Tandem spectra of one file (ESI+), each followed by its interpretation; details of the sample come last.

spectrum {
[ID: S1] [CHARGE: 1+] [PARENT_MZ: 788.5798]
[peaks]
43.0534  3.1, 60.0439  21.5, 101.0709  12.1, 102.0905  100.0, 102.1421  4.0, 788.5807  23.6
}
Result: Small ions: 101.0709 C4H9N2O+, 60.0439 C2H6NO+. RT = 7.6 min

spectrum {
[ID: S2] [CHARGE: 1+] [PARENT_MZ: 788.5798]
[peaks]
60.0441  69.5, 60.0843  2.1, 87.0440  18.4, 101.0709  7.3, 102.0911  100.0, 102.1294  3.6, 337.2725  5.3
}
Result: Small ions: 101.0709 C4H9N2O+, 87.0440 C4H7O2+, 60.0441 C2H6NO+. RT = 7.6 min

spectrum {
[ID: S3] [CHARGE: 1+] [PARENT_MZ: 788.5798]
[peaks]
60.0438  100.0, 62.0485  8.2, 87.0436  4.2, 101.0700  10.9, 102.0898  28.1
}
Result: Small ions: 101.0700 C4H9N2O+, 60.0438 C2H6NO+. RT = 7.6 min

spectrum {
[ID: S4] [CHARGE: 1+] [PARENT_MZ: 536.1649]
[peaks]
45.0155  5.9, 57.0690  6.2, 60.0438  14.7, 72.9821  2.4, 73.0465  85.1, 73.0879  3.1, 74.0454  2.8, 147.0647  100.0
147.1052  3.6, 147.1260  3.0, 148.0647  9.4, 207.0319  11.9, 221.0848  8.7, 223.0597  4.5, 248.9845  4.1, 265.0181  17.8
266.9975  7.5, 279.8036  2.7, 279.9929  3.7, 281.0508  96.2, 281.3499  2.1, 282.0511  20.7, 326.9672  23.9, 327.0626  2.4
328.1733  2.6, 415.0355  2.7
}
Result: Reads as siloxane background ion. RT = 7.7 min

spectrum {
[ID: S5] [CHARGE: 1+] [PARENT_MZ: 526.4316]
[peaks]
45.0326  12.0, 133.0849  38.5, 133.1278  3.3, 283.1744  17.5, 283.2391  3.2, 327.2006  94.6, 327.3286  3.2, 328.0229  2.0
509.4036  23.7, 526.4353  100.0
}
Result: Precursor loses NH3 to 509.4036. Small ions: 45.0326 C2H5O+. RT = 7.7 min

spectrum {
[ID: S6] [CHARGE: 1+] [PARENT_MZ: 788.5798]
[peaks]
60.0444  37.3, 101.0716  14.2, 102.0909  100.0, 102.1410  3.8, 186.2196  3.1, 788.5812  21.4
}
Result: Small ions: 101.0716 C4H9N2O+, 60.0444 C2H6NO+. RT = 7.7 min

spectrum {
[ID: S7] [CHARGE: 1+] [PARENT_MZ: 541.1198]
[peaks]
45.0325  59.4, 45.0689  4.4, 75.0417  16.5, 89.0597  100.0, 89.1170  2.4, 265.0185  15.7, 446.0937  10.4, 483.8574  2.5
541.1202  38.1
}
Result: Small ions: 89.0597 C4H9O2+, 45.0325 C2H5O+. RT = 7.7 min

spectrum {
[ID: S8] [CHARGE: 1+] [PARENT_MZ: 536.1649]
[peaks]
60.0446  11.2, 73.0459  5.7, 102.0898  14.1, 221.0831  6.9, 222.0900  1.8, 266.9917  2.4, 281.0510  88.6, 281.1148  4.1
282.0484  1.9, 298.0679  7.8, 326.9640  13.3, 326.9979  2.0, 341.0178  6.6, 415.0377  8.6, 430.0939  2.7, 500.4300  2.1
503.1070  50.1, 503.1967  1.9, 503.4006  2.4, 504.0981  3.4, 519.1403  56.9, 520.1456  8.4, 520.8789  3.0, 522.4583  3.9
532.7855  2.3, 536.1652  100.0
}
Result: Reads as siloxane background ion. RT = 7.7 min

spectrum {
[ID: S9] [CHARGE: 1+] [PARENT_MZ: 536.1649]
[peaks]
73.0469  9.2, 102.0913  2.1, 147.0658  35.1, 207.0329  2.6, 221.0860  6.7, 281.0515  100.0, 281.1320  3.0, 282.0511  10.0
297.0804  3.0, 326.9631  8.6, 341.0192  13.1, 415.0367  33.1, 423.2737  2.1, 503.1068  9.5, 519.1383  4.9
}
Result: Reads as siloxane background ion. RT = 7.7 min

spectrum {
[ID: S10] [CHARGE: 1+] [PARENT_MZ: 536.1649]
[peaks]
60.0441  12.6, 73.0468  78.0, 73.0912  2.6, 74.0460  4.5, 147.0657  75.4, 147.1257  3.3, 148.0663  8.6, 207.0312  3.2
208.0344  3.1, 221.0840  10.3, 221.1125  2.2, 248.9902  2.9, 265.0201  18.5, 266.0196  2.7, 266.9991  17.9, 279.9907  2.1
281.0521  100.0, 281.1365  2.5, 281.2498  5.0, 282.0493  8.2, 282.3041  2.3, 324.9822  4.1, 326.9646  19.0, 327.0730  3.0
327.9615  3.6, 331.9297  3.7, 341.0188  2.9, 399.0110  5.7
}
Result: Reads as siloxane background ion. RT = 7.7 min

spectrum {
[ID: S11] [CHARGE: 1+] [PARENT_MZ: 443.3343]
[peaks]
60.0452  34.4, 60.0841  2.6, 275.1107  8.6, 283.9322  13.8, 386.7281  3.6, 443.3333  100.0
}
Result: Ion formula probably C23H48NaO6+. A better scan would help confirm this. RT = 7.7 min

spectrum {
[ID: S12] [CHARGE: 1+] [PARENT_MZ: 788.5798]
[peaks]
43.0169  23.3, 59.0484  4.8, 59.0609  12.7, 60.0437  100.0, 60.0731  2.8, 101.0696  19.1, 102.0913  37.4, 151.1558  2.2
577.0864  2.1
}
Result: Small ions: 101.0696 C4H9N2O+, 60.0437 C2H6NO+, 59.0609 C2H7N2+, 43.0169 C2H3O+. RT = 7.7 min

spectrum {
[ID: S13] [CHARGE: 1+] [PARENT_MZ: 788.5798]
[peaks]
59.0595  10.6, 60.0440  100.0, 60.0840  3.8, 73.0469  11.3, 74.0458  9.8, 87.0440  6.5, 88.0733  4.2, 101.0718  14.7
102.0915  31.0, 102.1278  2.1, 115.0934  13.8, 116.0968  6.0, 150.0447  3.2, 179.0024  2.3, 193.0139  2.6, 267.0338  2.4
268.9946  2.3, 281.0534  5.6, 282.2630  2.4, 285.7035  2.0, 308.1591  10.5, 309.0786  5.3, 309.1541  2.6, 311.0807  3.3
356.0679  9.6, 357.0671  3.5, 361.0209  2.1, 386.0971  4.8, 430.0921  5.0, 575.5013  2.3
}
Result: Small ions: 101.0718 C4H9N2O+, 87.0440 C4H7O2+, 60.0440 C2H6NO+, 59.0595 C2H7N2+. RT = 7.8 min

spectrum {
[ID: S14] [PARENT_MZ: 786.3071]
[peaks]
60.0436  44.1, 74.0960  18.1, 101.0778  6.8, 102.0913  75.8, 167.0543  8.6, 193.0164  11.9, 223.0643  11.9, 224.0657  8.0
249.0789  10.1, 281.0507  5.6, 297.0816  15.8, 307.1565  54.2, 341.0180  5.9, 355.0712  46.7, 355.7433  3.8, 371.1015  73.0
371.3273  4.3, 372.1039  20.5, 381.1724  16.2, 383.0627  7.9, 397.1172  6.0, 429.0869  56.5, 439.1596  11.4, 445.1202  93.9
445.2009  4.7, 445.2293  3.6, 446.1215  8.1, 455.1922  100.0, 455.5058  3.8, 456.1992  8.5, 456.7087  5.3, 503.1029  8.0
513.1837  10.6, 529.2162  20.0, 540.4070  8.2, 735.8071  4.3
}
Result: Small ions: 74.0960 C4H12N+, 60.0436 C2H6NO+. RT = 7.8 min

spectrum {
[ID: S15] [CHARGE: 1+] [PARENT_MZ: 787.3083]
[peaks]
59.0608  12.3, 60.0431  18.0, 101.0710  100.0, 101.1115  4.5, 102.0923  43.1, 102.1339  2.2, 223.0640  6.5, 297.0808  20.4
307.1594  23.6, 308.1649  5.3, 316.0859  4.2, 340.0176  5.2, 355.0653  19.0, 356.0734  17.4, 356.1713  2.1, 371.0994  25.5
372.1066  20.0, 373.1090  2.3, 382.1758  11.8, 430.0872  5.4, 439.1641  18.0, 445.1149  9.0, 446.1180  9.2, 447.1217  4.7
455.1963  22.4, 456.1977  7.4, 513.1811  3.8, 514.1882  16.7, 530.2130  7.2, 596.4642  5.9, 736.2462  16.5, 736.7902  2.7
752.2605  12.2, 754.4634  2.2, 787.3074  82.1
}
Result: Small ions: 101.0710 C4H9N2O+, 60.0431 C2H6NO+, 59.0608 C2H7N2+. RT = 7.8 min

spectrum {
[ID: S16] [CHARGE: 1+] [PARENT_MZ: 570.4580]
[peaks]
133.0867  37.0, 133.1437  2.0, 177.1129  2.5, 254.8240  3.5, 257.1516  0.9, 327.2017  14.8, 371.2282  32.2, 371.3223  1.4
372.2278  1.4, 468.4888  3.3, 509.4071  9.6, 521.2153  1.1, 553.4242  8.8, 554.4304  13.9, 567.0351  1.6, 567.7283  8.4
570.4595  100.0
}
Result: C29H64NO9+; most likely C29H60O9 as [M+NH4]+. No structure assigned. A better scan would help confirm this. RT = 7.8 min.
Peaks: 570.4595 = C29H64NO9+ (precursor) | 509.4071 = C27H57O8+ loss of C2H7NO | 371.2282 = C16H35O9+ | 327.2017 = C14H31O8+ | 177.1129 = C8H17O4+ | 133.0867 = C6H13O3+
Candidates for C29H60O9 [M+NH4]+, with the chance of each: CCCCCCCCCCCC(C)OCCOCCOCCOCCOCCOCCOCCOCCO (0.19) | CCCCCCCCCCCCCOCCOCCOCCOCCOCCOCCOCCOCCO (0.05) | other (0.76)

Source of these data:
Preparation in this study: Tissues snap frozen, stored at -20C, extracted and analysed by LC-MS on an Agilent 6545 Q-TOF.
Run type: standard
Material: thapsigargicin
Project: Thapsia Chemical Defense
